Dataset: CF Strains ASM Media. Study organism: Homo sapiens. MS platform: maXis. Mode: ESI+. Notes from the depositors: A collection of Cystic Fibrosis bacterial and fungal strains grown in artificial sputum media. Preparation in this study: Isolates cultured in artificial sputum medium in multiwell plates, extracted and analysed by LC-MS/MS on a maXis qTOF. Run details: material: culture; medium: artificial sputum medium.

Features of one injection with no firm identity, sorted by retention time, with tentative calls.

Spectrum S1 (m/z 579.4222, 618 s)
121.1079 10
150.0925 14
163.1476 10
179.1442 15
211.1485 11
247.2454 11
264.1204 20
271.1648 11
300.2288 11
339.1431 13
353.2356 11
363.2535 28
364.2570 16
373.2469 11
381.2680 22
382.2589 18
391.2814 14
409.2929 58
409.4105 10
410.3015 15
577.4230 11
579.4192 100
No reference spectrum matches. Formula: undetermined. By mass alone: 150.0925 C9H12NO+.

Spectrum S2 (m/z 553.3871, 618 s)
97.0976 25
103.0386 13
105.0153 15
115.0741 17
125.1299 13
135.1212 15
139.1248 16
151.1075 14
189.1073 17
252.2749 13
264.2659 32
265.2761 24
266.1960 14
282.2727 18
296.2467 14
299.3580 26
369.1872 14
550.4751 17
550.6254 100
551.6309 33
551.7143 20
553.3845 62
Tentative composition C30H53N2O7+. The call may need more than this one scan.

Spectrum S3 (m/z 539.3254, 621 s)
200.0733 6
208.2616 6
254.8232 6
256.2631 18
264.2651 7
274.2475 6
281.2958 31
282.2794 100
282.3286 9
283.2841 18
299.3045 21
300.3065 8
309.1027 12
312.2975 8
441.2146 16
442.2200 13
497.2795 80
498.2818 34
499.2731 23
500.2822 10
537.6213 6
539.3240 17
Tentative composition C31H49NaO4P+. Another ion of the same compound would help confirm this. Much of the strong signal is not assigned to this ion.

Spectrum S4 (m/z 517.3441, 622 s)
211.0881 8
217.7654 9
231.0720 9
233.1040 8
251.0473 39
251.0989 7
252.0551 8
260.1660 10
265.1692 8
281.2975 7
307.1096 63 C16H20O4P+
308.1119 9
309.1113 7
319.1556 7
333.0903 9
363.1706 100 C20H28O4P+
364.1753 19
419.2318 30 C24H36O4P+
469.3132 10
515.3634 12
515.5385 8
517.3381 11
C31H50O4P+; most likely C31H49O4P as [M+H]+. No structure assigned. (p = 0.87).
Candidates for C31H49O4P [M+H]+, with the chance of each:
  CC(C)OP(=O)(Oc1ccc(C(C)(C)C)cc1C(C)(C)C)Oc1ccc(C(C)(C)C)cc1C(C)(C)C (in silico): 0.14
  CCCOP(=O)(Oc1ccc(C(C)(C)C)cc1C(C)(C)C)Oc1ccc(C(C)(C)C)cc1C(C)(C)C (in silico): 0.06
  none of these: 0.80

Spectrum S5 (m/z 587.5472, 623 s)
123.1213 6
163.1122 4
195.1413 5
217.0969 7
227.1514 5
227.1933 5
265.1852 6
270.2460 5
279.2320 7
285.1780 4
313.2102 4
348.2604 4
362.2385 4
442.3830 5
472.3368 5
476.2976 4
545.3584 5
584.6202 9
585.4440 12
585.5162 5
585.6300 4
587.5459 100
Ion formula C36H72N2NaO2+; adduct and structure open. Another ion of the same compound would help confirm this.

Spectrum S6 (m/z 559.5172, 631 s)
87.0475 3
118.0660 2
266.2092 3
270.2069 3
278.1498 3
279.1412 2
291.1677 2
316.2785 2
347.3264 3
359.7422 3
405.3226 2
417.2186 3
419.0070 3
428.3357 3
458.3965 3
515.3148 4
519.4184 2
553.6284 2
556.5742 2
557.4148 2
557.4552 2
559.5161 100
Tentative composition C34H68N2NaO2+. Another ion of the same compound would help confirm this.

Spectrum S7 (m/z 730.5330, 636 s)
97.0977 15
121.1049 14
137.1391 15
147.0783 14
164.0029 16
174.0751 14 C7H12NO4+
184.0719 100 C5H15NO4P+
185.0758 18
251.2374 15 C17H31O+
265.2547 22 C18H33O+
276.1634 20
294.2815 15 C19H36NO+
383.2795 19 C22H39O5+
466.5141 17
563.5101 20
565.5012 24 C39H65O2+
589.5215 38 C38H69O4+
590.5288 20 C34H73NO4P+
591.5299 26
592.5345 21
686.4836 16
727.4906 23
Tentative composition C40H77NO8P+. This scan alone may not settle the call. (p = 0.74)

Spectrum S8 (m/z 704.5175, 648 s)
86.1007 8
94.0738 8
95.0839 15
108.0912 9
123.1162 9 C9H15+
143.9086 8
184.0730 100 C5H15NO4P+
185.0750 15
186.0934 9
240.2443 8
260.1625 8
294.2658 11
339.7769 8
563.5034 37 C36H67O4+
563.6542 8
564.5101 17 C32H71NO4P+
565.5023 14
589.3043 11
594.4041 9
647.5574 8
701.5047 10
702.5090 15
Tentative composition C38H75NO8P+. (p = 0.74)

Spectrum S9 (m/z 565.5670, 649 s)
137.1422 7
184.8888 9
196.1034 8
264.2702 11 C18H34N+
281.2982 12
282.2777 100 C18H36NO+
283.2808 24
299.3029 31
300.1569 7
300.3024 7
301.1978 8
309.3262 19 C20H41N2+
310.3103 91 C20H40NO+
311.3145 30
327.3378 28 C20H43N2O+
328.2394 7
328.3420 10
396.9977 7
562.3204 14
563.3654 11
563.5461 14
565.5605 13 C36H73N2O2+ (precursor)
C36H73N2O2+; most likely C36H72N2O2 as [M+H]+. No structure assigned. (p = 0.70).
Candidates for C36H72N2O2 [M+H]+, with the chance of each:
  N-[2-(hexadecanoylamino)ethyl]octadecanamide, CCCCCCCCCCCCCCCCCC(=O)NCCNC(=O)CCCCCCCCCCCCCCC: 0.26
  N-[4-(hexadecanoylamino)butyl]hexadecanamide, CCCCCCCCCCCCCCCC(=O)NCCCCNC(=O)CCCCCCCCCCCCCCC: 0.15
  none of these: 0.59

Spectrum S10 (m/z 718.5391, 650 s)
79.0555 15 C6H7+
123.1192 27
173.1140 16
175.1319 13 C9H19O3+
184.0723 33 C5H15NO4P+
252.2647 18
264.2675 20 C18H34N+
265.2615 12
265.2954 15
282.2801 23 C18H36NO+
335.2185 20
341.3178 16 C25H41+
489.9519 15
506.4980 16
518.4944 19 C34H64NO2+
536.5025 40 C34H66NO3+
575.5044 32 C37H67O4+
576.5094 26 C33H71NO4P+
577.5211 100 C37H69O4+
578.5172 43 C36H68NO4+
579.5305 28
703.3885 13
Tentative composition C39H77NO8P+. Likely class: Glycerophospholipids. (p = 0.86)

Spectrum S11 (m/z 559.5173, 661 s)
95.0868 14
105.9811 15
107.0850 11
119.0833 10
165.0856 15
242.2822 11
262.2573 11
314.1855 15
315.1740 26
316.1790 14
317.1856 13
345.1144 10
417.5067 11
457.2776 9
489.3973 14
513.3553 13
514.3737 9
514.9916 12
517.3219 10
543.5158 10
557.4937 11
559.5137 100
Tentative composition C34H68N2NaO2+. Another ion of the same compound would help confirm this.

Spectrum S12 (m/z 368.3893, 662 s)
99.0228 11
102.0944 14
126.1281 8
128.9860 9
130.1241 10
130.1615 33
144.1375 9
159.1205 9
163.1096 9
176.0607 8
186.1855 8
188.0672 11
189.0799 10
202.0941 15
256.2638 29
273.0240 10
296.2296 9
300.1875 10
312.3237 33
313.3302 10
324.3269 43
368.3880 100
C24H50NO+; most likely C24H49NO as [M+H]+. No structure assigned.

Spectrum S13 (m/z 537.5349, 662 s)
105.0704 5 C8H9+
107.0068 5
108.9982 5
113.1334 5 C8H17+
252.2686 5 C17H34N+
253.2736 9
254.2457 8
264.2666 6 C18H34N+
281.2952 12 C18H37N2+
282.2799 100 C18H36NO+
282.3190 5
283.2841 16
299.3037 23 C18H39N2O+
310.3087 5 C20H40NO+
311.3175 5
331.0469 5
335.7909 5
341.1815 5
354.8110 6
365.1573 5
372.2414 5
499.2686 8
Tentative composition C34H69N2O2+. (p = 0.57).
Candidates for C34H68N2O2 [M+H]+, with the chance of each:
  N-[2-(hexadecanoylamino)ethyl]hexadecanamide, CCCCCCCCCCCCCCCC(=O)NCCNC(=O)CCCCCCCCCCCCCCC: 0.38
  none of these: 0.62

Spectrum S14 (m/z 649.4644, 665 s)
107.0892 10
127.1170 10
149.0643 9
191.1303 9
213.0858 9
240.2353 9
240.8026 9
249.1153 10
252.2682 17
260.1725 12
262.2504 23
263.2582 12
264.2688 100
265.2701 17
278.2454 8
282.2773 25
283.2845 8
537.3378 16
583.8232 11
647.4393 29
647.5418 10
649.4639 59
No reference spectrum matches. Formula: undetermined.

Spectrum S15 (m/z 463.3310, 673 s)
134.9989 13
149.9052 11
175.0627 11
209.9373 11
229.0850 9
235.2973 9
236.0786 10
239.0821 28 C14H11N2O2+
251.0809 100 C15H11N2O2+
252.0943 9
265.1206 12 C18H17O2+
296.1205 13
322.1741 11
329.3207 11
341.9534 12
350.1942 9
351.2043 38 C22H27N2O2+
352.2142 15
353.2007 10
415.1909 11
460.3819 10
463.3271 31 C30H43N2O2+ (precursor)
Tentative composition C30H43N2O2+. (p = 0.57).
Candidates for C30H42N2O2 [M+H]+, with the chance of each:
  1,4-bis(2-ethylhexylamino)anthracene-9,10-dione, CCCCC(CC)CNc1ccc(NCC(CC)CCCC)c2c1C(=O)c1ccccc1C2=O: 0.10
  1,4-bis(octylamino)anthracene-9,10-dione, CCCCCCCCNc1ccc(NCCCCCCCC)c2c1C(=O)c1ccccc1C2=O: 0.05
  1-(2-ethylhexylamino)-4-(octylamino)anthracene-9,10-dione, CCCCCCCCNc1ccc(NCC(CC)CCCC)c2c1C(=O)c1ccccc1C2=O: 0.04
  1,5-bis(octylamino)anthracene-9,10-dione, CCCCCCCCNc1cccc2c1C(=O)c1cccc(NCCCCCCCC)c1C2=O: 0.03
  none of these: 0.78

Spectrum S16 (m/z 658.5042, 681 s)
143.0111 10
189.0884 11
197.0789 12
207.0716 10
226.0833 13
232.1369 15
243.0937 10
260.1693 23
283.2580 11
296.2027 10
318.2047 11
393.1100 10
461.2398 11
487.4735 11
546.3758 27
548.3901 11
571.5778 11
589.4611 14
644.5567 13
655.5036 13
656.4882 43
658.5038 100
Tentative composition C38H69NNaO6+. Another ion of the same compound would help confirm this.

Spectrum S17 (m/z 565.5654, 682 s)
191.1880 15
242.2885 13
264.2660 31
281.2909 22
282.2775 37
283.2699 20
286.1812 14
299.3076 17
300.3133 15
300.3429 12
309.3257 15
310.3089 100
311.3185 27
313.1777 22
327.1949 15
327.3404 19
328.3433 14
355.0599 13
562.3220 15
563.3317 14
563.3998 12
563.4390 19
Tentative composition C36H73N2O2+.

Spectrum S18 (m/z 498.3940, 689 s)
87.0439 8 C4H7O2+
110.9998 9
115.0744 6 C6H11O2+
138.1351 6
159.0676 6
160.0751 5 C10H10NO+
175.1496 7 C13H19+
199.0737 6 C13H11O2+
229.1092 6
256.1260 7
256.2596 6
256.8933 5
260.1649 100 C16H22NO2+
261.1686 26
262.7182 6
283.2681 5
288.1946 16 C18H26NO2+
306.3046 5
364.1710 6
379.1504 6
381.3094 6
460.0369 7
Tentative composition C32H52NO3+. (p = 0.80)

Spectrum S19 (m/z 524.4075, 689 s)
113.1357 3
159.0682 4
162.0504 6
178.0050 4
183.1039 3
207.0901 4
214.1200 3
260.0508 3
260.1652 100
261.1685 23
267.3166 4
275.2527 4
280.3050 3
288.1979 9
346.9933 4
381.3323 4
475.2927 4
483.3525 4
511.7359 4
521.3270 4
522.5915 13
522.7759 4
Tentative composition C27H59NO6P+.

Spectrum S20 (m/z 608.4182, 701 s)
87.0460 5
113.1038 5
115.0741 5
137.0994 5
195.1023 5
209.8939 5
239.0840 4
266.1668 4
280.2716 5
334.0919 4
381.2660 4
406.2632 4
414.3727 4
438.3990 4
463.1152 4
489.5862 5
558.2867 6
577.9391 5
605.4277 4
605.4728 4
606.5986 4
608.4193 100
Tentative composition C38H55N3NaO2+. Another ion of the same compound would help confirm this.

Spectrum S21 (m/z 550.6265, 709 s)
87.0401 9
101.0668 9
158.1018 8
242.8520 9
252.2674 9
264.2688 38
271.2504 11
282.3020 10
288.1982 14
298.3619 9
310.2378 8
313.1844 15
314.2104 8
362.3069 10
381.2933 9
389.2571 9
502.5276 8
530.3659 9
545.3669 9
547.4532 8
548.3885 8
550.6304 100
Tentative composition C38H80N+. This scan alone may not settle the call.

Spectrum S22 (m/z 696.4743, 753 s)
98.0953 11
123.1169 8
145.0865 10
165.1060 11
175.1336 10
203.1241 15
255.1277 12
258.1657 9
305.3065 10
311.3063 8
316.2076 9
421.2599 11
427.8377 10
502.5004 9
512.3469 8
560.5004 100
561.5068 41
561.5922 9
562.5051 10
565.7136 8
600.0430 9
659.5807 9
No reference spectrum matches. Formula: undetermined. By mass alone: 123.1169 C9H15+, 98.0953 C6H12N+.
